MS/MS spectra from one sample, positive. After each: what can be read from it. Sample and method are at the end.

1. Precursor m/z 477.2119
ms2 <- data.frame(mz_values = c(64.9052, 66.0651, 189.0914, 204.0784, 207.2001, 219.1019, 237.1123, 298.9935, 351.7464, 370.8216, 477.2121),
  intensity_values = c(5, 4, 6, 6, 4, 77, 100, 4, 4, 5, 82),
  ann = c(NA, NA, "C12H13O2+", NA, NA, "C13H15O3+", "C13H17O4+", NA, NA, NA, "C25H33O9+ (precursor)"))
Annotation: Ion C25H33O9+, likely [M+H]+ of C25H32O9; structure open.

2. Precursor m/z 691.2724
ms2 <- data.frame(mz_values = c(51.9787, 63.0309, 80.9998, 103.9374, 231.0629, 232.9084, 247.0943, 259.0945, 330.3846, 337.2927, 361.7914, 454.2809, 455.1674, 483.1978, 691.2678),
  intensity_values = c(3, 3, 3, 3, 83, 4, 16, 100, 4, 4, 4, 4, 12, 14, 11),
  ann = c(NA, NA, NA, NA, "C11H12NaO4+", NA, "C12H16NaO4+", "C13H16NaO4+", NA, NA, NA, NA, "C23H28NaO8+", NA, "C36H44NaO12+ (precursor)"))
Annotation: Tentative composition C36H44NaO12+.
Chance of each structure for C36H44O12 [M+Na]+: Filixic acid BBB, CCCC(=O)C1=C(O)C(Cc2c(O)c(CC3=C(O)C(C)(C)C(=O)C(C(=O)CCC)=C3O)c(O)c(C(=O)CCC)c2O)=C(O)C(C)(C)C1=O, p=29%; something else, p=71%

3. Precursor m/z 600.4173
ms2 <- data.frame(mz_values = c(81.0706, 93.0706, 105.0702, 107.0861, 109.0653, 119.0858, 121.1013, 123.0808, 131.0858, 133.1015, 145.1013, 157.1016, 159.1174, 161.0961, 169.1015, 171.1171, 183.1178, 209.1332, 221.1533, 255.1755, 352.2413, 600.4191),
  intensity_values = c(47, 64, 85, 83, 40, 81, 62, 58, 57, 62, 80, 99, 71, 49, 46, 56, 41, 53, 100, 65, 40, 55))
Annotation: By mass alone: 171.1171 C13H15+, 169.1015 C13H13+, 161.0961 C11H13O+, 159.1174 C12H15+, 157.1016 C12H13+, 145.1013 C11H13+, 133.1015 C10H13+, 131.0858 C10H11+, 123.0808 C8H11O+, 121.1013 C9H13+, 119.0858 C9H11+, 109.0653 C7H9O+, 107.0861 C8H11+, 105.0702 C8H9+. Formula: undetermined. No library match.

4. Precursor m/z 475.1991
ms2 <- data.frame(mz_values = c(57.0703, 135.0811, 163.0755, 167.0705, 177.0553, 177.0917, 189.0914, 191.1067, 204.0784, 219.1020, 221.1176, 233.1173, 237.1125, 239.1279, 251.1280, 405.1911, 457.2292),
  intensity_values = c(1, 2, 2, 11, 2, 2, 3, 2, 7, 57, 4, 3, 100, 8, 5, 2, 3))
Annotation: Ranked ion formulas (unconfirmed): C22H35O9S+, score 0.62. The first would be C22H34O9S as [M+H]+. Under C22H35O9S+: peaks explained: 251.1280 C14H19O4+, 239.1279 C13H19O4+, 237.1125 C13H17O4+, 221.1176 C13H17O3+, 219.1020 C13H15O3+, 167.0705 C9H11O3+. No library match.

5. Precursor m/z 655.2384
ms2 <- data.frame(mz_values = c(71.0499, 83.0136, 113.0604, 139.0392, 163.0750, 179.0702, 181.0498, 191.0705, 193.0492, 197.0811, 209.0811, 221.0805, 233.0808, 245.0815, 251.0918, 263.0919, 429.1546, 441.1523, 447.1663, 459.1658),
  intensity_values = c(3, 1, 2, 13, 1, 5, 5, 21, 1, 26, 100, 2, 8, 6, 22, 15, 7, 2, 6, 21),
  ann = c(NA, NA, NA, "C7H7O3+", NA, "C10H11O3+", "C9H9O4+", "C11H11O3+", NA, "C10H13O4+", "C11H13O4+", NA, "C13H13O4+", "C14H13O4+", "C13H15O5+", "C14H15O5+", "C23H25O8+", NA, "C23H27O9+", "C24H27O9+"))
Annotation: Tentative composition C34H39O13+.
Chance of each structure for C34H38O13 [M+H]+: COc1c(C)c(OC(C)=O)c(C(C)=O)c(OC(C)=O)c1Cc1c(OC(C)=O)c(CC=C(C)C)c(OC(C)=O)c(C(C)=O)c1OC(C)=O, p=29%; something else, p=71%

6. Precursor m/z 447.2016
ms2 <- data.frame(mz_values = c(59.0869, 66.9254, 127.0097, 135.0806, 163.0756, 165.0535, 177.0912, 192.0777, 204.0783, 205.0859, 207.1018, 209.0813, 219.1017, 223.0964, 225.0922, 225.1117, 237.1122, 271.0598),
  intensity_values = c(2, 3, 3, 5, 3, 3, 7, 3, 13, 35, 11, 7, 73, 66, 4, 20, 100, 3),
  ann = c(NA, NA, NA, "C9H11O+", NA, NA, "C11H13O2+", NA, "C12H12O3+•", "C12H13O3+", "C12H15O3+", "C11H13O4+", "C13H15O3+", "C12H15O4+", NA, "C12H17O4+", "C13H17O4+", NA))
Annotation: Ion C24H31O8+, likely [M+H]+ of C24H30O8; structure open. Likely class: Benzene and substituted derivatives.

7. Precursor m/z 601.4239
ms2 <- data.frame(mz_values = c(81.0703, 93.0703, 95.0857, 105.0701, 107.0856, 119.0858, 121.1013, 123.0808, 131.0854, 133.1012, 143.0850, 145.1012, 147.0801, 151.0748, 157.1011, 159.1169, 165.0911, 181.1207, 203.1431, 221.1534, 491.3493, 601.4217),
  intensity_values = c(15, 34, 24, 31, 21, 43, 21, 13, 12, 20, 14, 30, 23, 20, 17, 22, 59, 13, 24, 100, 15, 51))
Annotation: By mass alone: 159.1169 C12H15+, 157.1011 C12H13+, 145.1012 C11H13+, 133.1012 C10H13+, 131.0854 C10H11+, 123.0808 C8H11O+, 121.1013 C9H13+, 119.0858 C9H11+, 107.0856 C8H11+, 105.0701 C8H9+, 95.0857 C7H11+, 93.0703 C7H9+, 81.0703 C6H9+. Formula: undetermined. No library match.

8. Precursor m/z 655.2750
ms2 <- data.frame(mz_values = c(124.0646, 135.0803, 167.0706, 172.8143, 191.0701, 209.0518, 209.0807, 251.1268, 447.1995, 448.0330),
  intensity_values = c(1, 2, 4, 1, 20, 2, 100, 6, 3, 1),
  ann = c(NA, NA, "C9H11O3+", NA, "C11H11O3+", NA, "C11H13O4+", NA, NA, NA))
Annotation: Tentative composition C35H43O12+.

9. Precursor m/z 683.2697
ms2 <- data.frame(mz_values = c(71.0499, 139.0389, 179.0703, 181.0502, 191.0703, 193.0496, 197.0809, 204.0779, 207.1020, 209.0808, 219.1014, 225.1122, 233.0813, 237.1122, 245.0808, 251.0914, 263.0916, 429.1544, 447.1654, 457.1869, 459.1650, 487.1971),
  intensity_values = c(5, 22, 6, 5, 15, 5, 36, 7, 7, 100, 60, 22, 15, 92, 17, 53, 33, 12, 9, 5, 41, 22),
  ann = c("C4H7O+", "C7H7O3+", "C10H11O3+", "C9H9O4+", "C11H11O3+", "C10H9O4+", "C10H13O4+", NA, "C12H15O3+", "C11H13O4+", "C13H15O3+", "C12H17O4+", "C13H13O4+", "C13H17O4+", "C14H13O4+", "C13H15O5+", "C14H15O5+", "C23H25O8+", "C23H27O9+", "C25H29O8+", "C24H27O9+", "C26H31O9+"))
Annotation: Tentative composition C36H43O13+.

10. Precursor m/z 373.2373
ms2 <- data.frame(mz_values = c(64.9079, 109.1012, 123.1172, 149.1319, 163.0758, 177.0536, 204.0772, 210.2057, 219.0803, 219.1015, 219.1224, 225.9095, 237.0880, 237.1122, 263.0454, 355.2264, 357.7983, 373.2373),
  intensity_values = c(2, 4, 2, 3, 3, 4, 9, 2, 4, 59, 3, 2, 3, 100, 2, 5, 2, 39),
  ann = c(NA, "C8H13+", NA, NA, NA, NA, NA, NA, NA, "C13H15O3+", NA, NA, NA, "C13H17O4+", NA, NA, NA, "C23H33O4+ (precursor)"))
Annotation: Ion C23H33O4+, likely [M+H]+ of C23H32O4; structure open.
Chance of each structure for C23H32O4 [M+H]+: CC(C)C(=O)C1=C(O)C2=C(OC3(C)C(C2)CC2CC3C2(C)C)C(C)(C)C1=O, p=8%; CC(C)C(=O)C1=C(O)C2=C(OC3(CC2)CCC2CC3C2(C)C)C(C)(C)C1=O, p=8%; something else, p=84%

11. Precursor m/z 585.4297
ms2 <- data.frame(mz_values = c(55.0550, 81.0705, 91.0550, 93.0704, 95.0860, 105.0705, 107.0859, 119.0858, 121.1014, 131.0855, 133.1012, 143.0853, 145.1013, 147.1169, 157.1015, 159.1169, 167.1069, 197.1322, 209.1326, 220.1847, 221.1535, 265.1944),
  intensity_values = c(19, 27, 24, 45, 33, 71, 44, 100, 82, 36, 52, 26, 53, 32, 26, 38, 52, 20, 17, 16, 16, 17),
  ann = c("C4H7+", "C6H9+", "C7H7+", "C7H9+", "C7H11+", "C8H9+", "C8H11+", "C9H11+", "C9H13+", "C10H11+", "C10H13+", "C11H11+", "C11H13+", "C11H15+", "C12H13+", "C12H15+", "C10H15O2+", "C15H17+", "C16H17+", NA, "C14H21O2+", NA))
Annotation: [M+H]+ of C40H56O3; probably Antheraxanthin, CC(C=CC=C(C)C=CC1=C(C)CC(O)CC1(C)C)=CC=CC=C(C)C=CC=C(C)C=CC12OC1(C)CC(O)CC2(C)C or a near isomer. Likely class: Prenol lipids.
Chance of each structure for C40H56O3 [M+H]+: Antheraxanthin, CC(C=CC=C(C)C=CC1=C(C)CC(O)CC1(C)C)=CC=CC=C(C)C=CC=C(C)C=CC12OC1(C)CC(O)CC2(C)C, p=49%; Flavoxanthin, CC(C=CC=C(C)C=CC1C(C)=CC(O)CC1(C)C)=CC=CC=C(C)C=CC=C(C)C1C=C2C(C)(C)CC(O)CC2(C)O1, p=14%; CC(C=CC=C(C)C=CC1C(C)=CC(O)CC1(C)C)=CC=CC=C(C)C=CC=C(C)C=CC1(O)C(C)=CC(O)CC1(C)C, p=7%; something else, p=30%

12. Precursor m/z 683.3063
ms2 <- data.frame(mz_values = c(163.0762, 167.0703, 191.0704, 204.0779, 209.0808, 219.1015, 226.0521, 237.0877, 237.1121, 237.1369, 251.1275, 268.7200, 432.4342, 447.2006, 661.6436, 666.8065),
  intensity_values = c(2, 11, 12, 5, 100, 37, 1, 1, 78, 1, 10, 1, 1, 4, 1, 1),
  ann = c(NA, "C9H11O3+", "C11H11O3+", NA, "C11H13O4+", "C13H15O3+", NA, NA, "C13H17O4+", NA, "C14H19O4+", NA, NA, NA, NA, NA))
Annotation: [M+H]+ of C37H46O12; probably Agrimol B, CCCC(=O)c1c(O)c(Cc2c(O)c(Cc3c(O)c(C)c(OC)c(C(=O)CCC)c3O)c(O)c(C(=O)C(C)CC)c2O)c(O)c(C)c1OC or a near isomer.
Chance of each structure for C37H46O12 [M+H]+: Agrimol B, CCCC(=O)c1c(O)c(Cc2c(O)c(Cc3c(O)c(C)c(OC)c(C(=O)CCC)c3O)c(O)c(C(=O)C(C)CC)c2O)c(O)c(C)c1OC, p=31%; CCC(C)C(=O)c1c(O)c(Cc2c(O)c(C)c(OC)c(C(=O)C(C)C)c2O)c(O)c(Cc2c(O)c(C)c(OC)c(C(=O)C(C)C)c2O)c1O, p=4%; something else, p=65%

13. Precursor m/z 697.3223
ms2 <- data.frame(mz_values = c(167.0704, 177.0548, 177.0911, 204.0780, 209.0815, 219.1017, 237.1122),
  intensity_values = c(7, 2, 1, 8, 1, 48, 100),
  ann = c("C9H11O3+", NA, NA, NA, NA, "C13H15O3+", "C13H17O4+"))
Annotation: Tentative composition C38H49O12+. Likely class: Diarylheptanoids.

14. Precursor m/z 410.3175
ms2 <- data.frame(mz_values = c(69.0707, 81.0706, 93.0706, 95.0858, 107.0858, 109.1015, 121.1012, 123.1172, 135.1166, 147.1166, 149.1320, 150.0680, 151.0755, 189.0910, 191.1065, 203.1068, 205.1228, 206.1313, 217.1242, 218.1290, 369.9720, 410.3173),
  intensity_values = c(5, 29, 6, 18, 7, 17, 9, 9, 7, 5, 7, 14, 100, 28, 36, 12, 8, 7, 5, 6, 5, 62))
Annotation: By mass alone: 123.1172 C9H15+, 121.1012 C9H13+, 109.1015 C8H13+, 107.0858 C8H11+, 95.0858 C7H11+. Formula: undetermined. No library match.

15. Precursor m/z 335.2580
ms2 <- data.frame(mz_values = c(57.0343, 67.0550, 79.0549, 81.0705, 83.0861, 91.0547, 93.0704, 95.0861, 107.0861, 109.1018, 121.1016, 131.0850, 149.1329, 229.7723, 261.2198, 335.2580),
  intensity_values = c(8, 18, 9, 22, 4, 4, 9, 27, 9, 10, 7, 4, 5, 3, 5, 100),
  ann = c("C3H5O+", "C5H7+", "C6H7+", "C6H9+", "C6H11+", "C7H7+", "C7H9+", "C7H11+", "C8H11+", "C8H13+", "C9H13+", "C10H11+", "C11H17+", NA, NA, "C21H35O3+ (precursor)"))
Annotation: A weak lead: MG 18:3, C21H36O4, [M+H-H2O]+.

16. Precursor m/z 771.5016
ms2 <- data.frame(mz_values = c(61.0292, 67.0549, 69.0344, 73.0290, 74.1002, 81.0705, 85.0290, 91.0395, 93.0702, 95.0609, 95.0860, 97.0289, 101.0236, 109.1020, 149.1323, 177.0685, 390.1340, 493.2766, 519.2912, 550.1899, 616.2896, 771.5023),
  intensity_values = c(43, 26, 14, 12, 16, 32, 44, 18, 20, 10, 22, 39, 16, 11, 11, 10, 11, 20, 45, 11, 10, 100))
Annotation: By mass alone: 101.0236 C4H5O3+, 97.0289 C5H5O2+, 95.0860 C7H11+, 95.0609 C5H7N2+, 93.0702 C7H9+, 91.0395 C3H7O3+, 85.0290 C4H5O2+, 73.0290 C3H5O2+. Formula: undetermined. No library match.

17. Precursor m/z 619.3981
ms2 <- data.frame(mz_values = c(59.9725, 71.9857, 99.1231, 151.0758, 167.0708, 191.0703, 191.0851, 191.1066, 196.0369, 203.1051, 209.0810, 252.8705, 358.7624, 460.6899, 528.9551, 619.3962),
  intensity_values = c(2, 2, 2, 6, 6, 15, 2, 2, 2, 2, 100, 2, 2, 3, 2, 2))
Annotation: By mass alone: 167.0708 C9H11O3+, 151.0758 C9H11O2+. Ranked ion formulas (unconfirmed): C39H55O6+, score 0.10. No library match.
